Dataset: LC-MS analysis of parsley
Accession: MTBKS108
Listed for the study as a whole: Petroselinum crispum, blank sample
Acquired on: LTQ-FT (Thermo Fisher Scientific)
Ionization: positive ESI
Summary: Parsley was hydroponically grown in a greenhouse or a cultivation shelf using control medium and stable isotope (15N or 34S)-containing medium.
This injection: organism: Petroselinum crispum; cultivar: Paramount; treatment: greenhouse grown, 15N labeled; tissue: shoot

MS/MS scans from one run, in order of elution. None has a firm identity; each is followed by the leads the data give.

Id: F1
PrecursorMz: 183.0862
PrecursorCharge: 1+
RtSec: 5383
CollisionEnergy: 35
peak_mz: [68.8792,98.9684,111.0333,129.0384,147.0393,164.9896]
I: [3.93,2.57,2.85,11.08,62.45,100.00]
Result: Tentative composition C6H15O6+. This scan alone may not settle the call. Much of the strong signal is not assigned to this ion.

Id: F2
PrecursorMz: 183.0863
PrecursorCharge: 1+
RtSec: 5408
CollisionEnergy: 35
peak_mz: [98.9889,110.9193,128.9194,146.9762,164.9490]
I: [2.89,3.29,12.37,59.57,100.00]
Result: Tentative composition C6H15O6+. Much of the strong signal is not assigned to this ion.

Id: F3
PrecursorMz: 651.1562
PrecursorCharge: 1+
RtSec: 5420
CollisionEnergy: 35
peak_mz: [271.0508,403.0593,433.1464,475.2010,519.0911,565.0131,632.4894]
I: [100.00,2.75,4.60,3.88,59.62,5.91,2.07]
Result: Formula candidates: C21H37N2O17P2+ 0.34.

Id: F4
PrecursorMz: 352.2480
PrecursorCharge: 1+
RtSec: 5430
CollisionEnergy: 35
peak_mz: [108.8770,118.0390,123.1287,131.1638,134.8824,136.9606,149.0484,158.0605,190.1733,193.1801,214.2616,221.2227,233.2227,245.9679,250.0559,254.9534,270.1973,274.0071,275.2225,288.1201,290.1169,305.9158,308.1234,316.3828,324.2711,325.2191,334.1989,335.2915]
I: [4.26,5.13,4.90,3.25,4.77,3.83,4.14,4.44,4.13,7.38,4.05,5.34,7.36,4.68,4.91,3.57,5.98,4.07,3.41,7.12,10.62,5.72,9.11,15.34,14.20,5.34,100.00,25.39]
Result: Tentative composition C20H34NO4+. Much of the strong signal is not assigned to this ion.

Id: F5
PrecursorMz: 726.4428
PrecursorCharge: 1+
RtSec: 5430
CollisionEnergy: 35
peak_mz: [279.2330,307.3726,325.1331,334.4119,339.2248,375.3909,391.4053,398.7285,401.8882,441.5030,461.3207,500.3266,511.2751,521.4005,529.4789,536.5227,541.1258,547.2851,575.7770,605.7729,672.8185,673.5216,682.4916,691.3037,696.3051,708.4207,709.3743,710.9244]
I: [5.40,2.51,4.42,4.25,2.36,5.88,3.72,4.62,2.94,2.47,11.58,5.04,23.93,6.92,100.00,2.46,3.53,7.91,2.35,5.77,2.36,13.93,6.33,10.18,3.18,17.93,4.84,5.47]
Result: Tentative composition C38H64NO12+. Another ion of the same compound would help confirm this. Much of the strong signal is not assigned to this ion.

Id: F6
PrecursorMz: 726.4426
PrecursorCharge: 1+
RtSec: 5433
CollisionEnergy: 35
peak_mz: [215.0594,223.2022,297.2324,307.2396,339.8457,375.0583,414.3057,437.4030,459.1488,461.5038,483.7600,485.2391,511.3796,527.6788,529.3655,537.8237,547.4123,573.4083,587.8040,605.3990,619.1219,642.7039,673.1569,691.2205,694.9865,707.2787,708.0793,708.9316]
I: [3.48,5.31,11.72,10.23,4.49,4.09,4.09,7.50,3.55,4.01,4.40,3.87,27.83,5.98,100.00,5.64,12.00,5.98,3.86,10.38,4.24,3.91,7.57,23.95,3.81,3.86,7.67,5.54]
assignment: [null,null,null,null,null,null,null,null,null,null,null,null,"C33H51O4+",null,"C36H49O3+ loss of C2H15NO9",null,"C37H55O3+ loss of CH9NO9",null,null,null,null,null,null,null,null,null,null,null]
Result: Tentative composition C38H64NO12+. Another ion of the same compound would help confirm this.

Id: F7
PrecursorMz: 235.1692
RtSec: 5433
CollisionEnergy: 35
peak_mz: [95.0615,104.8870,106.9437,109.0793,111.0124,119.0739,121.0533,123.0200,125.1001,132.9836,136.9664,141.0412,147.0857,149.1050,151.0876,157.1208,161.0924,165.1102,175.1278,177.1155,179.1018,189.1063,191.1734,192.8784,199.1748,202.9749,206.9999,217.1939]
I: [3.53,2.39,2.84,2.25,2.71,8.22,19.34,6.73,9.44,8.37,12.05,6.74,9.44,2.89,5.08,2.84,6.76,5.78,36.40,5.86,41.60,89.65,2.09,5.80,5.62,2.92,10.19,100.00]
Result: Tentative composition C15H23O2+. This scan alone may not settle the call. Much of the strong signal is not assigned to this ion.

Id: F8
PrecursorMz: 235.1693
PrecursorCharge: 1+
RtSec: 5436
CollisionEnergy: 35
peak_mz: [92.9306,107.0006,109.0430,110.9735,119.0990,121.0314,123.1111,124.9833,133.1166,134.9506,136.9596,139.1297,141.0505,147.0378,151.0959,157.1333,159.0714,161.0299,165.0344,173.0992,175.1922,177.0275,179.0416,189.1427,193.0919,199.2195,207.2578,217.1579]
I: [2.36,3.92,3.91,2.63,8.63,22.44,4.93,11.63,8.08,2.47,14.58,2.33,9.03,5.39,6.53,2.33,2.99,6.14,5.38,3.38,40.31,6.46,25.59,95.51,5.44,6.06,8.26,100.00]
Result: Tentative composition C15H23O2+. Much of the strong signal is not assigned to this ion.

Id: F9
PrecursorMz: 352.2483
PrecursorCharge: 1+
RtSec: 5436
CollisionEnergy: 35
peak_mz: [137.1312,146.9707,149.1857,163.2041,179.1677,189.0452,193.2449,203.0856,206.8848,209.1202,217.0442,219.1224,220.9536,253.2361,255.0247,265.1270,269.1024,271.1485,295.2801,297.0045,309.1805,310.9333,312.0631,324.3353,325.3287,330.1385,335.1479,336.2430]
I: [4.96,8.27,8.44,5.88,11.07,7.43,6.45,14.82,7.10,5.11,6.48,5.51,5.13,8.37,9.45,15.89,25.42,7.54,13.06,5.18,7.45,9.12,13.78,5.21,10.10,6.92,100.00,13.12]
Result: Tentative composition C20H34NO4+. Much of the strong signal is not assigned to this ion.

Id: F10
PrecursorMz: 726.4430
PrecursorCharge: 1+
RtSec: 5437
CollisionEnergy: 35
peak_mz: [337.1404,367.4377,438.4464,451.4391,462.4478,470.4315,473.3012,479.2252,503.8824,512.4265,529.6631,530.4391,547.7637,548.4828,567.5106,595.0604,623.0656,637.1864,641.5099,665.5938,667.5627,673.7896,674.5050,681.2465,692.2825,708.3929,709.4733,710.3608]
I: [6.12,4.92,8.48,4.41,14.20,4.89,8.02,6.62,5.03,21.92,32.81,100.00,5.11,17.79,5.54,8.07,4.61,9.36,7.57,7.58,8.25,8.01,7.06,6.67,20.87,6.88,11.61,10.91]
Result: Tentative composition C38H64NO12+. Another ion of the same compound would help confirm this.

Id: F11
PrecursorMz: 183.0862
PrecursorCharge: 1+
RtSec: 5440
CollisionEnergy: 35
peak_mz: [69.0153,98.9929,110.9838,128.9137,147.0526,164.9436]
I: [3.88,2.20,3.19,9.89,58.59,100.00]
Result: Tentative composition C6H15O6+. Much of the strong signal is not assigned to this ion.

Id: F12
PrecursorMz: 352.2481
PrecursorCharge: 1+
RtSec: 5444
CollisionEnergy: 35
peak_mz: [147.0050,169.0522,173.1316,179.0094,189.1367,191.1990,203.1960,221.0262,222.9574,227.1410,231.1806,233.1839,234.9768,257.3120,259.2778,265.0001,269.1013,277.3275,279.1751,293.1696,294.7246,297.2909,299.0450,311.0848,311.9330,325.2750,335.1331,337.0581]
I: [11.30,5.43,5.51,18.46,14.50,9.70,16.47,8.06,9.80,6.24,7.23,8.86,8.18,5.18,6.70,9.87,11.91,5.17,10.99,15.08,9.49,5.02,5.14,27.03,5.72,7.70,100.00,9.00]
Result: Tentative composition C20H34NO4+. Much of the strong signal is not assigned to this ion.

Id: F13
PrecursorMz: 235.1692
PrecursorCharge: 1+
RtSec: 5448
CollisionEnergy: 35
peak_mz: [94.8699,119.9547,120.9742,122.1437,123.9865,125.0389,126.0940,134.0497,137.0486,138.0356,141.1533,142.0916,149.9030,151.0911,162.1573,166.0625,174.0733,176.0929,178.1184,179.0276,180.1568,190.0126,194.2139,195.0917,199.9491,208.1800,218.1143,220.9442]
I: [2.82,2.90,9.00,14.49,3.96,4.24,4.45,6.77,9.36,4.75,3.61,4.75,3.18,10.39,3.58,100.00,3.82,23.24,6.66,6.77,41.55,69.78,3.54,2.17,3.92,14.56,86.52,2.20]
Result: Tentative composition C15H23O2+. This scan alone may not settle the call. Much of the strong signal is not assigned to this ion.

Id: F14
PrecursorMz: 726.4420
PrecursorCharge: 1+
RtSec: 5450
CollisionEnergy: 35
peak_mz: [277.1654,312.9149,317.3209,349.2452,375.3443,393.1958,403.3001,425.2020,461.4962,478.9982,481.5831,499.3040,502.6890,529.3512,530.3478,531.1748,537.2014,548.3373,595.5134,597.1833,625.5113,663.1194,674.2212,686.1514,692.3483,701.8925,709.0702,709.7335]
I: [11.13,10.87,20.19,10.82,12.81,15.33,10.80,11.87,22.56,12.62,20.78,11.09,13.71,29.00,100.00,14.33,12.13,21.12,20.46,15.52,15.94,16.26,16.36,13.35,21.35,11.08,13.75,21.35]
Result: Tentative composition C38H64NO12+.

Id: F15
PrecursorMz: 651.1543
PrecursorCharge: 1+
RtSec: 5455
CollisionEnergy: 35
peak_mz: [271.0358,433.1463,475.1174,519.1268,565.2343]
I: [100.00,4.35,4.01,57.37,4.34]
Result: Formula candidates: C23H32N4O16P+ 0.16.

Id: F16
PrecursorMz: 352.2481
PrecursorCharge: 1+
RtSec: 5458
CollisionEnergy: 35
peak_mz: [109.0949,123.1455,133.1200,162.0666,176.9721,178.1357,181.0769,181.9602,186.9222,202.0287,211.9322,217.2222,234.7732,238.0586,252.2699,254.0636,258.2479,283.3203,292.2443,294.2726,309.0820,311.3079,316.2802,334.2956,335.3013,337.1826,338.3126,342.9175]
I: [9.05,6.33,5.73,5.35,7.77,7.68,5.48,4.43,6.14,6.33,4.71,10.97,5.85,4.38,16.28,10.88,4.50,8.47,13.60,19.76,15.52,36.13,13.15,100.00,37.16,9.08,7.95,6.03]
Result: Tentative composition C20H34NO4+. Much of the strong signal is not assigned to this ion.

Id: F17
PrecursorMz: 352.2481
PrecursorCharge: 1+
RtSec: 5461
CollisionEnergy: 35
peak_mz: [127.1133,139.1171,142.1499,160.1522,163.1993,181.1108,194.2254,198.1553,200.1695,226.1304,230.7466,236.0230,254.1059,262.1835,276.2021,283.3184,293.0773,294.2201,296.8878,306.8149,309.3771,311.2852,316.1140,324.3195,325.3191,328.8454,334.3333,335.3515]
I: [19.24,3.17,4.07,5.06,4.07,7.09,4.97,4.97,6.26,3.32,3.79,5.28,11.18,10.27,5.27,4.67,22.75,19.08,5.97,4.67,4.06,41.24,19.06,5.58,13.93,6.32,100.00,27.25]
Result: Tentative composition C20H34NO4+. Much of the strong signal is not assigned to this ion.

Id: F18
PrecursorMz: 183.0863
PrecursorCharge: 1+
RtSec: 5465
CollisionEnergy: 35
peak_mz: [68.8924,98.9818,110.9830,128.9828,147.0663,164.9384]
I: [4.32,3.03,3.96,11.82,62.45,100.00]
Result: Neutral losses: 2 H2O to 147.0663.

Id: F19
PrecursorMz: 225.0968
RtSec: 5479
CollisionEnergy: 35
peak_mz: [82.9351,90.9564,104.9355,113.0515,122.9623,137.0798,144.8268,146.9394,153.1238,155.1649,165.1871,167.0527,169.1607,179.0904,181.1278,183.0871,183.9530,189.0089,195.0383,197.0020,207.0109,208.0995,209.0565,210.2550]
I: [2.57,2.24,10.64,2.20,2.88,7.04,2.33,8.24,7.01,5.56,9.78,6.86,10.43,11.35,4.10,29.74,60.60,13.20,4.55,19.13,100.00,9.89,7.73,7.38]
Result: Neutral losses: C2H2O to 183.0871, CH2O2 to 179.0904.
